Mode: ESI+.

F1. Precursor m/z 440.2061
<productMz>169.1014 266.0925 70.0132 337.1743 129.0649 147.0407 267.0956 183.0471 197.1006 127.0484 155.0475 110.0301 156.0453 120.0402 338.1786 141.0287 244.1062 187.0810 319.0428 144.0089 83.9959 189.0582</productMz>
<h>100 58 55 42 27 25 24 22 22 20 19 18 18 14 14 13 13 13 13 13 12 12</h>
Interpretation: By mass alone: 169.1014 C13H13+, 141.0287 C5H5N2O3+. No formula scored well. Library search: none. Retention 2.2 min.

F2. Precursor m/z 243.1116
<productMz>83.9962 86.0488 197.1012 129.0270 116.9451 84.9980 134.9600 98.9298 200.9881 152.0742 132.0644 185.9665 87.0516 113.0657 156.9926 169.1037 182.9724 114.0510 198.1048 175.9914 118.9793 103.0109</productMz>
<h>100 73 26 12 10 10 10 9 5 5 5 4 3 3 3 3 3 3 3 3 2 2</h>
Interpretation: Formula candidates: C14H15N2O2+ 0.68. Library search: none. Retention 2.3 min.

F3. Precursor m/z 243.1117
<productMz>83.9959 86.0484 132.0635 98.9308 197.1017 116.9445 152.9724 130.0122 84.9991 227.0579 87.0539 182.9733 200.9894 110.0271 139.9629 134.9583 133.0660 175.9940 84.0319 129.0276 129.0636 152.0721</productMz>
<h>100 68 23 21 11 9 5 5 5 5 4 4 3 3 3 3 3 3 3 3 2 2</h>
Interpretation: Formula candidates: C14H15N2O2+ 0.23. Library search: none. Retention 2.5 min.

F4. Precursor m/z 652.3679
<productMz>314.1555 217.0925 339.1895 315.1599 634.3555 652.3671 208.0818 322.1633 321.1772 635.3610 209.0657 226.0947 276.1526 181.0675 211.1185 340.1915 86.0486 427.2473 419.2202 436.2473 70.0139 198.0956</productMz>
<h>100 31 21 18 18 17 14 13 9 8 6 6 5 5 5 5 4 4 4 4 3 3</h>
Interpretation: Losses from the precursor: H2O to 634.3555. No formula scored well. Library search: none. Retention 2.6 min.

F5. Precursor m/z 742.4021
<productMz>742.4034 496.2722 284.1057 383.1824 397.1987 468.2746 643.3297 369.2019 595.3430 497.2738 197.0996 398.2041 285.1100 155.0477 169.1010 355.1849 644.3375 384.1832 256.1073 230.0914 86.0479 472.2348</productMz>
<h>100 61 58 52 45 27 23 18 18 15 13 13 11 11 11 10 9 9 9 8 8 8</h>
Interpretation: By mass alone: 169.1010 C13H13+. No formula scored well. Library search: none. Retention 2.8 min.

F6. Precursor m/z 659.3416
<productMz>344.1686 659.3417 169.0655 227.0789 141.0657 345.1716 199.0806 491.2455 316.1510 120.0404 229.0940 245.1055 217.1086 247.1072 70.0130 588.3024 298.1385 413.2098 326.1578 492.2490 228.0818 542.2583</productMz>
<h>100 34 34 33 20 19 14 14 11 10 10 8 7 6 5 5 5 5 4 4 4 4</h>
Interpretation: Formula candidates: C31H51N2O13+ 0.26. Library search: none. Retention 3.0 min.

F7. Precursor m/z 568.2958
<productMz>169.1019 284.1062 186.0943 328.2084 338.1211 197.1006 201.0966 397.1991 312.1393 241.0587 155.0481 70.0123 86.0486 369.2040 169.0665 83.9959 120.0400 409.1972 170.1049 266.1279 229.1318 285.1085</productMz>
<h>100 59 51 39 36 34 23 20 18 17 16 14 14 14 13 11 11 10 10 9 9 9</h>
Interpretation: By mass alone: 169.1019 C13H13+. No formula scored well. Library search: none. Retention 3.1 min.

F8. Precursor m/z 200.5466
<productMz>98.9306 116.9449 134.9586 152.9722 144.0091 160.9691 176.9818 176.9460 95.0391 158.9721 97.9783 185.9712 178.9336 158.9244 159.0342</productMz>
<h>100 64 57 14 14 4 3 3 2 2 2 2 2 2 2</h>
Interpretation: Reads as inorganic or metal-containing ion. Confidence 0.80. Retention 3.5 min.

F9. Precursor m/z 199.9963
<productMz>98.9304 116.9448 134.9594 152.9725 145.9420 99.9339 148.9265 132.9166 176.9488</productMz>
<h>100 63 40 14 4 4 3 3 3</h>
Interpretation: Reads as inorganic or metal-containing ion. Confidence 0.80. Retention 4.1 min.

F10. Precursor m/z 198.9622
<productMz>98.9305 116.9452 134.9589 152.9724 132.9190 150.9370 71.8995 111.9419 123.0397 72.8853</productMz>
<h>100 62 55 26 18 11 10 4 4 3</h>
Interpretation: Reads as inorganic or metal-containing ion. Confidence 0.80. Retention 4.1 min.

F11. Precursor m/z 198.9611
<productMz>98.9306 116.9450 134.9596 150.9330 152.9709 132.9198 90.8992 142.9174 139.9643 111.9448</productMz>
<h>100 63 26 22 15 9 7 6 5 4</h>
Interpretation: Reads as inorganic or metal-containing ion. Confidence 0.80. Retention 4.2 min.

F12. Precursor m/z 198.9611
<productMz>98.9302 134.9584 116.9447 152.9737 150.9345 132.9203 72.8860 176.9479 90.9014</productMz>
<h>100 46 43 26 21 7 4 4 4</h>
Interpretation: Reads as inorganic or metal-containing ion. Confidence 0.80. Retention 4.2 min.

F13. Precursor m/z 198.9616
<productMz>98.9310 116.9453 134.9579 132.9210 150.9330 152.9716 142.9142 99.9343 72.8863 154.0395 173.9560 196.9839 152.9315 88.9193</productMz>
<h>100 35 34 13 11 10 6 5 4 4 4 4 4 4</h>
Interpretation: Reads as inorganic or metal-containing ion. Confidence 0.80. Retention 4.2 min.

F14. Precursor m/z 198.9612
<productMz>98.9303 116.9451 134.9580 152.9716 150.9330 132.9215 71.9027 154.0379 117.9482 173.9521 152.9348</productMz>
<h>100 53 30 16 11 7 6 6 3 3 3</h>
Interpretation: Reads as inorganic or metal-containing ion. Confidence 0.80. Retention 4.2 min.

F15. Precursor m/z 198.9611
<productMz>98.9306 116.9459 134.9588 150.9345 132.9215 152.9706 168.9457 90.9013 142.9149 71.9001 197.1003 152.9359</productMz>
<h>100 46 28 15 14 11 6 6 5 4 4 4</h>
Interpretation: Reads as inorganic or metal-containing ion. Confidence 0.80. Retention 4.3 min.

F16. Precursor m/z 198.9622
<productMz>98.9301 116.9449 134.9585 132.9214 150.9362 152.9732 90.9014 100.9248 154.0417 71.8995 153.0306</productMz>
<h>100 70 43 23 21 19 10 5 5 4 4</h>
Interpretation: Reads as inorganic or metal-containing ion. Confidence 0.80. Retention 4.4 min.

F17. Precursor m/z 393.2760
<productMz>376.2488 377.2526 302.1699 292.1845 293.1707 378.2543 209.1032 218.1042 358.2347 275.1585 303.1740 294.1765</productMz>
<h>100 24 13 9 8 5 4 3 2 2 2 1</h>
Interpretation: Losses from the precursor: NH3 to 376.2488. Formula candidates: C22H37N2O4+ 0.73. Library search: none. Retention 4.5 min.

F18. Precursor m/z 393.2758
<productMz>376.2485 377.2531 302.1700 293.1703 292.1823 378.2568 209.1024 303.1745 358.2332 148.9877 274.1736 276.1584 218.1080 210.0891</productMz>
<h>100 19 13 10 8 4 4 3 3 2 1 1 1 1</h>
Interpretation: Losses from the precursor: NH3 to 376.2485. Formula candidates: C22H37N2O4+ 0.81. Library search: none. Retention 4.5 min.

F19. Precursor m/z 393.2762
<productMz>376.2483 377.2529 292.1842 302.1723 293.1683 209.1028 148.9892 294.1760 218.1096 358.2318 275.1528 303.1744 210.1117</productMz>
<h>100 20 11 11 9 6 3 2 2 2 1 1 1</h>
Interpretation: Losses from the precursor: NH3 to 376.2483. Formula candidates: C22H37N2O4+ 0.84. If right, neutral C22H36N2O4, [M+H]+. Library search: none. Retention 4.5 min.

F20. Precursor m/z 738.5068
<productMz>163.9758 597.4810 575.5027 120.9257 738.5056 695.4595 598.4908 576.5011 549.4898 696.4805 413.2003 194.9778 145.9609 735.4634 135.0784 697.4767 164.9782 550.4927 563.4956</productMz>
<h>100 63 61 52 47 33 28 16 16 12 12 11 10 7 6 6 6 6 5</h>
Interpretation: Tentative composition C41H73NO8P+. Confidence 0.57. Retention 5.2 min.
Peaks: 549.4898 C35H65O4+; 575.5027 C37H67O4+; 576.5011 C36H66NO4+; 598.4908 C35H69NO4P+; 695.4595 C39H68O8P+; 697.4767 C39H70O8P+; 738.5056 C41H73NO8P+ (precursor)

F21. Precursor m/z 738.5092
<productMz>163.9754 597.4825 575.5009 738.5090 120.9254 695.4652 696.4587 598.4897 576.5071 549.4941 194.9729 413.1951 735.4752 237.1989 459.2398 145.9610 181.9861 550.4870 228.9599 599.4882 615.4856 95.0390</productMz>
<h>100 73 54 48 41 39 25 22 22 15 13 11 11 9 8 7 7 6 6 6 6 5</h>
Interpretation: A weak lead: PE 36:5, C41H72NO8P, [M+H]+. Confidence 0.56. Retention 5.3 min.
Peaks: 163.9754 C3H3NO5P+; 181.9861 C3H5NO6P+; 575.5009 C37H67O4+; 695.4652 C39H68O8P+; 696.4587 C38H67NO8P+; 738.5090 C41H73NO8P+ (precursor)

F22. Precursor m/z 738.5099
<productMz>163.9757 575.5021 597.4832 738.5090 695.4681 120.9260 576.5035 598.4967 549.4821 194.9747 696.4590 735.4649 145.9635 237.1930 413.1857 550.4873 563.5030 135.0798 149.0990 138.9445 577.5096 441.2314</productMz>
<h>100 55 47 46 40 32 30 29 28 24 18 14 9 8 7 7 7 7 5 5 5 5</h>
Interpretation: A weak lead: PE 36:5, C41H72NO8P, [M+H]+. Confidence 0.55. Retention 5.3 min.
Peaks: 135.0798 C9H11O+; 145.9635 C3HNO4P+; 163.9757 C3H3NO5P+; 563.5030 C36H67O4+; 575.5021 C37H67O4+; 598.4967 C35H69NO4P+; 695.4681 C39H68O8P+; 696.4590 C38H67NO8P+; 738.5090 C41H73NO8P+ (precursor)

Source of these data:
Source: Pseudomonas fluorescens
MS platform: impact HD
Run details: setting: growth temperature 30 C; medium: DSMZ medium 1; extract: water; strain: DSM 106121
Data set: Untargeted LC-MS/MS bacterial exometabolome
